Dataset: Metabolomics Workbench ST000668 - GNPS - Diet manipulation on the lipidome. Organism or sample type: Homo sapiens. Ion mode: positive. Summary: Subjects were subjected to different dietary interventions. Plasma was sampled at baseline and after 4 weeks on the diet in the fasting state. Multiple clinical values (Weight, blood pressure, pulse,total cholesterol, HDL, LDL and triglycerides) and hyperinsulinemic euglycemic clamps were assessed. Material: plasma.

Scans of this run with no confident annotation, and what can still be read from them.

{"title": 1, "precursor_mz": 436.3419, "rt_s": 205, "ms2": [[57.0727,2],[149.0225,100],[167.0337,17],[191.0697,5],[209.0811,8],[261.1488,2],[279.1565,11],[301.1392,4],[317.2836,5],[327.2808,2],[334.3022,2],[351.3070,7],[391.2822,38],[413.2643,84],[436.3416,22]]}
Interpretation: Tentative composition C26H46NO4+. This scan alone may not settle the call. Estimated probability 0.79.
Peaks:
m/z 149.0225 C8H5O3+
m/z 167.0337 C8H7O4+
m/z 191.0697 C11H11O3+
m/z 209.0811 C11H13O4+
m/z 317.2836 C22H37O+
m/z 391.2822 C24H39O4+
m/z 436.3416 C26H46NO4+ precursor

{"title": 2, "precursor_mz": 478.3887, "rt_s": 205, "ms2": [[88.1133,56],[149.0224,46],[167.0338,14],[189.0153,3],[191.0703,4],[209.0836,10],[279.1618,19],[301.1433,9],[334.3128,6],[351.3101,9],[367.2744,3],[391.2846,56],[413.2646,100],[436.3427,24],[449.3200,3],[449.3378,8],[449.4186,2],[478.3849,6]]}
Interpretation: Tentative composition C29H52NO4+. This scan alone may not settle the call.

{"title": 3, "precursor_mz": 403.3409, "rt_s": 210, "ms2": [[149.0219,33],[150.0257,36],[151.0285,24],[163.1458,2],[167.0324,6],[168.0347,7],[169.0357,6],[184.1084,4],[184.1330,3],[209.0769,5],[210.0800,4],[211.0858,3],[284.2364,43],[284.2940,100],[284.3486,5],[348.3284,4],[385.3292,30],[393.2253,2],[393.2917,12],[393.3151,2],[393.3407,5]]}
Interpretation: Tentative composition C23H47O5+. This scan alone may not settle the call.

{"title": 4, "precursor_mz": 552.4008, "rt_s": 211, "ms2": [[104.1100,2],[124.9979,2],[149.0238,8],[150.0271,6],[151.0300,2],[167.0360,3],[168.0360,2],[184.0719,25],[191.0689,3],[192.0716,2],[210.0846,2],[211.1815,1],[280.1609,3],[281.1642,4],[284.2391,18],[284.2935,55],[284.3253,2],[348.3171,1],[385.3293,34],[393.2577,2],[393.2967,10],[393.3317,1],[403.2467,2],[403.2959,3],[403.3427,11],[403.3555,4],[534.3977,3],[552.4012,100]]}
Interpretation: Tentative composition C28H59NO7P+. Class: Glycerophospholipids. Estimated probability 0.53.
Peaks:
m/z 149.0238 C8H5O3+
m/z 184.0719 C9H12O4+•
m/z 191.0689 C11H11O3+
m/z 284.2391 C20H30N+
m/z 284.2935 C18H38NO+
m/z 385.3293 C23H45O4+
m/z 403.2959 C22H44O4P+
m/z 403.3555 C27H47O2+
m/z 552.4012 C28H59NO7P+ precursor

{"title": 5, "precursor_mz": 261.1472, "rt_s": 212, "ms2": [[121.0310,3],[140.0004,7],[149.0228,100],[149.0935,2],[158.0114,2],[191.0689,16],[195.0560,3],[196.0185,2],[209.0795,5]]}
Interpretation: Composition C16H21O3+; not identified further. This scan alone may not settle the call. Estimated probability 0.93.
Possible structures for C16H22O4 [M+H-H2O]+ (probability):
0.21 Dibutyl phthalate, CCCCOC(=O)c1ccccc1C(=O)OCCCC
0.79 something else
Peaks:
m/z 149.0228 C8H5O3+
m/z 191.0689 C11H11O3+

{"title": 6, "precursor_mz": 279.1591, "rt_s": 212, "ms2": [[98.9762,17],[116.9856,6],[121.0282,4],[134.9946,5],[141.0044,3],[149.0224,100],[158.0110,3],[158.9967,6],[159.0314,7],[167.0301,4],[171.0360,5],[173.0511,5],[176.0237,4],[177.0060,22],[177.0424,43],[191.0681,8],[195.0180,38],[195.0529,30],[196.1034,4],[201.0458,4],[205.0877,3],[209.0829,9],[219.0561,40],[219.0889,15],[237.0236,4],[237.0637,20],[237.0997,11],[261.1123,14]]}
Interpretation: C16H23O4+; most likely C16H22O4 as [M+H]+. No structure assigned. Much of the strong signal is not assigned to this ion.

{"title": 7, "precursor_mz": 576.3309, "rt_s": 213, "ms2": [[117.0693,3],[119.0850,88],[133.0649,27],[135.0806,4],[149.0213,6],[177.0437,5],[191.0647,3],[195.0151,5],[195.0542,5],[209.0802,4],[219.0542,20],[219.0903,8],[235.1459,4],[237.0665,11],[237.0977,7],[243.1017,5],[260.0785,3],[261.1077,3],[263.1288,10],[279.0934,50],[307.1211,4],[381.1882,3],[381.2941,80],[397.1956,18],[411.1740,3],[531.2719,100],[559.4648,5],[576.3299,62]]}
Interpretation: Mass differences fit C2H7N to 531.2719. Small ions: 119.0850 C9H11+.

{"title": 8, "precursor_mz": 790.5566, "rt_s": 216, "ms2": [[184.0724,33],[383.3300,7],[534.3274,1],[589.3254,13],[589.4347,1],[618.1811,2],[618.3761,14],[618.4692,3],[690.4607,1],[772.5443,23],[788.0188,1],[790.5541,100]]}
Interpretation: Tentative composition C42H81NO10P+. Class: Glycerophospholipids. Estimated probability 0.90.
Peaks:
m/z 184.0724 C5H15NO4P+
m/z 383.3300 C27H43O+
m/z 618.3761 C31H57NO9P+
m/z 772.5443 C42H79NO9P+
m/z 790.5541 C42H81NO10P+ precursor

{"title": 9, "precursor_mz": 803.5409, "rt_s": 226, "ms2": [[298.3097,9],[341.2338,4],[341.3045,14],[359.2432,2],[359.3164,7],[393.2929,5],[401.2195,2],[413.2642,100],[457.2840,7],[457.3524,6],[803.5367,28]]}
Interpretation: Tentative composition C48H76NaO8+. Estimated probability 0.74.
Peaks:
m/z 341.2338 C19H33O5+
m/z 341.3045 C21H41O3+
m/z 359.3164 C21H43O4+
m/z 413.2642 C24H38NaO4+
m/z 803.5367 C48H76NaO8+ precursor

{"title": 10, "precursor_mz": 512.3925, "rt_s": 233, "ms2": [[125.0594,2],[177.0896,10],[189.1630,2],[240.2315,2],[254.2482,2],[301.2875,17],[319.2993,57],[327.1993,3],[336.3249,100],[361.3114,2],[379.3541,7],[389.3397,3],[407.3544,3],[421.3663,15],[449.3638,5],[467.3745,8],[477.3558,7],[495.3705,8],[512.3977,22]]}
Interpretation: Tentative composition C29H54NO6+. This scan alone may not settle the call. Estimated probability 0.89.
Peaks:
m/z 301.2875 C22H37+
m/z 319.2993 C22H39O+
m/z 336.3249 C22H42NO+
m/z 421.3663 C27H49O3+
m/z 449.3638 C28H49O4+
m/z 467.3745 C28H51O5+
m/z 477.3558 C29H49O5+
m/z 495.3705 C29H51O6+
m/z 512.3977 C29H54NO6+ precursor

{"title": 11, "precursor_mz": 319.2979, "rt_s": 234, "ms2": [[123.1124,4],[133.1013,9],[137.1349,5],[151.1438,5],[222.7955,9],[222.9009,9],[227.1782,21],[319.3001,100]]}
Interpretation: Tentative composition C22H39O+. This scan alone may not settle the call.

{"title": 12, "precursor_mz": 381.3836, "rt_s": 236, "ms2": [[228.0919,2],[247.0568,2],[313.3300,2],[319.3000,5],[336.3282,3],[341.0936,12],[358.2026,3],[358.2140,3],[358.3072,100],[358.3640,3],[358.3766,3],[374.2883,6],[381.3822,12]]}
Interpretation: Composition C24H49N2O+; not identified further. This scan alone may not settle the call. Much of the strong signal is not assigned to this ion.

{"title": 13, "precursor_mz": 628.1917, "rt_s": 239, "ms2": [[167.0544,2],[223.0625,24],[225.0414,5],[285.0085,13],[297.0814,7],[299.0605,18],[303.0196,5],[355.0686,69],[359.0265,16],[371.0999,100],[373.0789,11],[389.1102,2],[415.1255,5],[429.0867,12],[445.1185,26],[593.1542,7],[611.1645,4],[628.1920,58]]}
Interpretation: Likely siloxane background ion. Estimated probability 0.95.

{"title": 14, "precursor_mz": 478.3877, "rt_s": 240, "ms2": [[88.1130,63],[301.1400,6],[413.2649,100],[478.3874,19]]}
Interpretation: Tentative composition C29H52NO4+. This scan alone may not settle the call. Much of the strong signal is not assigned to this ion.

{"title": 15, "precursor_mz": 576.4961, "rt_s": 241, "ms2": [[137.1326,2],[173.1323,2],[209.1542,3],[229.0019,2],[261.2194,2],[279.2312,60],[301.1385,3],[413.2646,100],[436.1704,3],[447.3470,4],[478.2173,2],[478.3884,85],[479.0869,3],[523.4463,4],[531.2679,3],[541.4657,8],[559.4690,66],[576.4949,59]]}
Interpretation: Composition C36H66NO4+; not identified further. Estimated probability 0.95.
Peaks:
m/z 279.2312 C18H31O2+
m/z 447.3470 C28H47O4+
m/z 478.3884 C29H52NO4+
m/z 559.4690 C36H63O4+
m/z 576.4949 C36H66NO4+ precursor

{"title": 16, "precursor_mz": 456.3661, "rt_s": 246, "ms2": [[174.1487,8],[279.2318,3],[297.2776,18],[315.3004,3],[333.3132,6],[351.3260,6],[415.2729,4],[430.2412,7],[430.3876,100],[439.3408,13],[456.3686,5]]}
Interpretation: Tentative composition C26H50NO5+. This scan alone may not settle the call. Much of the strong signal is not assigned to this ion.

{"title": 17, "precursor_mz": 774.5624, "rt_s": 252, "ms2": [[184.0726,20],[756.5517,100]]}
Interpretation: A weak lead: PC 34:2;O, C42H80NO9P, [M+H]+. This scan alone may not settle the call. Estimated probability 0.70.
Peaks:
m/z 184.0726 C5H15NO4P+
m/z 756.5517 C42H79NO8P+

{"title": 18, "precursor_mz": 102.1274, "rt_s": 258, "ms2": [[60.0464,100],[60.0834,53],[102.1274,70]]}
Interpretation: Tentative composition C6H16N+. Much of the strong signal is not assigned to this ion.

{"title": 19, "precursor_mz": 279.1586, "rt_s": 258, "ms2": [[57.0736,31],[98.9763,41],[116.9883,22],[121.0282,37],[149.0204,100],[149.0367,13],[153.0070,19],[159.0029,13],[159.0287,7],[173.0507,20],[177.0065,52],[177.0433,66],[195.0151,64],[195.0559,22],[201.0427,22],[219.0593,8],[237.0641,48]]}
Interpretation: Composition C16H23O4+; not identified further. Much of the strong signal is not assigned to this ion.
